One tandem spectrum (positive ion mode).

{"spectrum_id": "F1", "precursor": 384.2529, "peakList": [[91.054, 32, "C7H7+"], [105.071, 41, "C8H9+"], [133.063, 16, "C9H9O+"], [161.061, 15, "C10H9O2+"], [223.121, 15], [239.105, 94, "C16H15O2+"], [253.166, 15], [281.153, 70, "C19H21O2+"], [293.154, 100], [299.165, 44, "C19H23O3+ (loss of C5H11N)"], [311.164, 28, "C20H23O3+ (loss of C4H11N)"], [349.215, 54, "C24H29O2+ (loss of H2O + NH3)"], [350.225, 27], [367.227, 89, "C24H31O3+ (loss of NH3)"]]}
ID: Likely formula C24H30O3 ([M+NH4]+, ion C24H34NO3+). tR 3.9 min.
Structure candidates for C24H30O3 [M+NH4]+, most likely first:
  CC(C)=CCc1c(O)cc(CCc2ccccc2)c2c1OC(C(C)(C)O)C2: 11%
  C=C(C)C(O)Cc1c(O)cc(CCc2ccccc2)c(CC=C(C)C)c1O: 6%
  CC(C)=CCc1c(O)cc(CCc2ccccc2)c2c1OC(C)(C)C(O)C2 (in silico): 5%
  CC(C)=CCc1c(O)cc2c(c1CCc1ccccc1)CC(O)C(C)(C)O2 (in silico): 3%
  something else: 75%

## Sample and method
Instrument: Maxis II HD Bruker q-TOF
This injection: run type: standard; material: 2,4-bis(3-methylbut-2-enyl)-5-(2-phenylethyl)benzene-1,3-diol
Study: NIH NGC Natural Products 2406 Standards analyzed by untargeted LC-MS/MS in positive ionization mode - part 1
